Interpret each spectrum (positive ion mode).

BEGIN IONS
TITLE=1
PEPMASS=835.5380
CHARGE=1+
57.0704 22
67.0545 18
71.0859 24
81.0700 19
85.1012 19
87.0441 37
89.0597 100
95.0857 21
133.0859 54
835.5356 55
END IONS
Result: By mass alone: 95.0857 C7H11+, 89.0597 C4H9O2+, 87.0441 C4H7O2+, 85.1012 C6H13+, 81.0700 C6H9+, 71.0859 C5H11+, 67.0545 C5H7+, 57.0704 C4H9+. Often a marker: 89.0597 (polyethylene glycol unit); isomers are possible. No formula scored well. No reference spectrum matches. RT 492 s.

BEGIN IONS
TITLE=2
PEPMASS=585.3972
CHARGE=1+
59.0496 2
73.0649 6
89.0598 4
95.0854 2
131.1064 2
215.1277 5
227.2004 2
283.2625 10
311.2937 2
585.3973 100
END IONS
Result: [M+Na]+ of C30H58O9; a weak lead is CCCCCCCCCCCC(=O)OCCOCCOCCOCCOCCOCCOC(=O)CCCCC or something close to it. Likely class: Glycerolipids. This ion alone may not settle the call. RT 494 s.
Peak formulas, by exact mass: 59.0496 C3H7O+ | 73.0649 C4H9O+ | 89.0598 C4H9O2+ | 95.0854 C7H11+ | 131.1064 C7H15O2+ | 215.1277 C11H19O4+ | 227.2004 C14H27O2+ | 283.2625 C18H35O2+ | 311.2937 C20H39O2+ | 585.3973 C30H58NaO9+ (precursor)

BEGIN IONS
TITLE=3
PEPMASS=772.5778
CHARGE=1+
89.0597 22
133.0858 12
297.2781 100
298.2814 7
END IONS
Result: C39H82NO13+; most likely C39H78O13 as [M+NH4]+. No structure assigned. RT 493 s.
Possible structures for C39H78O13 [M+NH4]+ (probability): CCCCCCCCCCCCCCCCC(=O)OCCOCCOCCOCCOCCOCCOCCOCCOCCOCCOCCO (in silico): 19% | not listed: 81%
Peak formulas, by exact mass: 89.0597 C4H9O2+ | 297.2781 C19H37O2+

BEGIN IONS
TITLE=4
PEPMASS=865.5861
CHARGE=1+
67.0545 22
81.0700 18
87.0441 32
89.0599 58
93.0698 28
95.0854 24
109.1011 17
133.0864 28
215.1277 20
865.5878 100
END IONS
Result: C43H86NaO15+; most likely C43H86O15 as [M+Na]+. No structure assigned. This ion alone may not settle the call. RT 490 s.
Peak formulas, by exact mass: 67.0545 C5H7+ | 81.0700 C6H9+ | 87.0441 C4H7O2+ | 89.0599 C4H9O2+ | 93.0698 C7H9+ | 95.0854 C7H11+ | 109.1011 C8H13+ | 215.1277 C11H19O4+ | 865.5878 C43H86NaO15+ (precursor)

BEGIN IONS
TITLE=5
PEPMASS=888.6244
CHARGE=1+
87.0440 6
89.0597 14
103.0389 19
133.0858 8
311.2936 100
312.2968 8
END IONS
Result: [M+NH4]+ of C44H86O16; a weak lead is CCCCCCCCCCCCCCCCCC(=O)OCCOCCOCCOCCOCCOCCOCCOCCOCCOCCOCCOCCOCC(=O)O or something close to it. Likely class: Carboxylic acids and derivatives. RT 504 s.
Possible structures for C44H86O16 [M+NH4]+ (probability): CCCCCCCCCCCCCCCCCC(=O)OCCOCCOCCOCCOCCOCCOCCOCCOCCOCCOCCOCCOCC(=O)O: 68% | not listed: 32%
Peak formulas, by exact mass: 87.0440 C4H7O2+ | 89.0597 C4H9O2+ | 103.0389 C4H7O3+ | 311.2936 C20H39O2+

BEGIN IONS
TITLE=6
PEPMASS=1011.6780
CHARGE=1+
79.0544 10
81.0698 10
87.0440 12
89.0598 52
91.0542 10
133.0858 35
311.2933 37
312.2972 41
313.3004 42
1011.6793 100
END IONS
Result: C50H100NaO18+; most likely C50H100O18 as [M+Na]+. No structure assigned. This ion alone may not settle the call. RT 504 s.
Peak formulas, by exact mass: 79.0544 C6H7+ | 81.0698 C6H9+ | 87.0440 C4H7O2+ | 89.0598 C4H9O2+ | 91.0542 C7H7+ | 311.2933 C20H39O2+ | 1011.6793 C50H100NaO18+ (precursor)

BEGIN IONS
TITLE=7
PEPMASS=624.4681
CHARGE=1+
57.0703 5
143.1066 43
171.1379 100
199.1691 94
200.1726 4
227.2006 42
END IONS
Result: Tentatively CCCCCCCCCC(=O)OCCOCCOCCOCCOCCOCCOCCOC(=O)CCCCCCC (C32H62O10, [M+NH4]+). Likely class: Fatty Acyls. RT 491 s.
Possible structures for C32H62O10 [M+NH4]+ (probability): CCCCCCCCCC(=O)OCCOCCOCCOCCOCCOCCOCCOC(=O)CCCCCCC: 53% | CCCCCCCCCC(=O)OCCOCCOCCOCCOCCOCCOCCOC(=O)C(CC)CCCC: 15% | not listed: 32%
Peak formulas, by exact mass: 57.0703 C4H9+ | 143.1066 C8H15O2+ | 171.1379 C10H19O2+ | 199.1691 C12H23O2+ | 227.2006 C14H27O2+

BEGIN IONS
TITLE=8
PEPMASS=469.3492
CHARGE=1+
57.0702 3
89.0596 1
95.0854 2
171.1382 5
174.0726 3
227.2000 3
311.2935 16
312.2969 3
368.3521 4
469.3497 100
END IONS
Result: By mass alone: 171.1382 C10H19O2+, 95.0854 C7H11+, 89.0596 C4H9O2+, 57.0702 C4H9+. No formula scored well. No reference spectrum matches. RT 503 s.

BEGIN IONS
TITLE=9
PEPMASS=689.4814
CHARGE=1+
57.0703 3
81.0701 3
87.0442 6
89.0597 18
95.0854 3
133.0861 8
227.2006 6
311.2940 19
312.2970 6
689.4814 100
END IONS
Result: Formula candidates: C37H69O11+ 0.62. The first would be C37H68O11 as [M+H]+. If C37H69O11+: assigned ions: 311.2940 C20H39O2+, 227.2006 C14H27O2+, 95.0854 C7H11+, 87.0442 C4H7O2+, 81.0701 C6H9+, 57.0703 C4H9+. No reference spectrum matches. RT 491 s.

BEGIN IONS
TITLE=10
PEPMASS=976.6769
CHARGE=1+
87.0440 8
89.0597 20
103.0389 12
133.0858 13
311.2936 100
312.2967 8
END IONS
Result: By mass alone: 103.0389 C4H7O3+, 89.0597 C4H9O2+, 87.0440 C4H7O2+. Often a marker: 89.0597 (polyethylene glycol unit); isomers are possible. No formula scored well. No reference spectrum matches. RT 503 s.

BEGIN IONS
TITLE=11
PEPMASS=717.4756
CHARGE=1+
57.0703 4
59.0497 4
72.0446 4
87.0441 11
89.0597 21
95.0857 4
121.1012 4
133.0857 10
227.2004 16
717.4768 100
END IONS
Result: C36H70NaO12+; most likely C36H70O12 as [M+Na]+. No structure assigned. A better scan would help confirm this. RT 502 s.
Possible structures for C36H70O12 [M+Na]+ (probability): CCCCCCCCCCCCCCCCCC(=O)OCCOCCOCCOCCOCCOCCOCCOCCOCC(=O)O: 35% | not listed: 65%
Peak formulas, by exact mass: 57.0703 C4H9+ | 59.0497 C3H7O+ | 87.0441 C4H7O2+ | 89.0597 C4H9O2+ | 95.0857 C7H11+ | 121.1012 C9H13+ | 227.2004 C14H27O2+ | 717.4768 C36H70NaO12+ (precursor)

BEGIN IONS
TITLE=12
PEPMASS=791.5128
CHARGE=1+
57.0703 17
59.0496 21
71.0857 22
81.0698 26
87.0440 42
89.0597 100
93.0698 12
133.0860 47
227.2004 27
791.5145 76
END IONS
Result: By mass alone: 93.0698 C7H9+, 89.0597 C4H9O2+, 87.0440 C4H7O2+, 81.0698 C6H9+, 71.0857 C5H11+, 59.0496 C3H7O+, 57.0703 C4H9+. Often a marker: 89.0597 (polyethylene glycol unit); isomers are possible. No formula scored well. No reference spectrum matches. RT 495 s.

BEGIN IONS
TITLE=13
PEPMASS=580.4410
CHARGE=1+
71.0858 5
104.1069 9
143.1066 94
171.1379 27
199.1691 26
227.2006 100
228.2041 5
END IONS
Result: [M+NH4]+ of C30H58O9; probably CCCCCCCCCCCC(=O)OCCOCCOCCOCCOCCOCCOC(=O)CCCCC or a near isomer. Likely class: Glycerolipids. RT 494 s.
Possible structures for C30H58O9 [M+NH4]+ (probability): CCCCCCCCCCCC(=O)OCCOCCOCCOCCOCCOCCOC(=O)CCCCC: 73% | not listed: 27%
Peak formulas, by exact mass: 71.0858 C5H11+ | 143.1066 C8H15O2+ | 171.1379 C10H19O2+ | 199.1691 C12H23O2+ | 227.2006 C14H27O2+

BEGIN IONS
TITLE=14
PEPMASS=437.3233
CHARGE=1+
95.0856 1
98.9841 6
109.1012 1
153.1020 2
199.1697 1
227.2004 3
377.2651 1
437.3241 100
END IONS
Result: [M+Na]+ of C24H46O5; a weak lead is 2-[2-(2-hydroxyethoxy)ethoxy]ethyl (Z)-octadec-9-enoate, CCCCCCCCC=CCCCCCCCC(=O)OCCOCCOCCO or something close to it. This ion alone may not settle the call. RT 493 s.
Peak formulas, by exact mass: 95.0856 C7H11+ | 109.1012 C8H13+ | 199.1697 C12H23O2+ | 227.2004 C14H27O2+ | 377.2651 C21H38NaO4+ | 437.3241 C24H46NaO5+ (precursor)

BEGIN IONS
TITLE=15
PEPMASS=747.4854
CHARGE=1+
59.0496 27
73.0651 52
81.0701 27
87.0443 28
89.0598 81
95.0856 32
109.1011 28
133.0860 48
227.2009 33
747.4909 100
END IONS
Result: By mass alone: 109.1011 C8H13+, 95.0856 C7H11+, 89.0598 C4H9O2+, 87.0443 C4H7O2+, 81.0701 C6H9+, 73.0651 C4H9O+, 59.0496 C3H7O+. Often a marker: 89.0598 (polyethylene glycol unit); isomers are possible. Formula candidates: C39H71O13+ 0.14. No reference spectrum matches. RT 497 s.

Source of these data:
Species: Homo sapiens
Instrument: Q Exactive
Study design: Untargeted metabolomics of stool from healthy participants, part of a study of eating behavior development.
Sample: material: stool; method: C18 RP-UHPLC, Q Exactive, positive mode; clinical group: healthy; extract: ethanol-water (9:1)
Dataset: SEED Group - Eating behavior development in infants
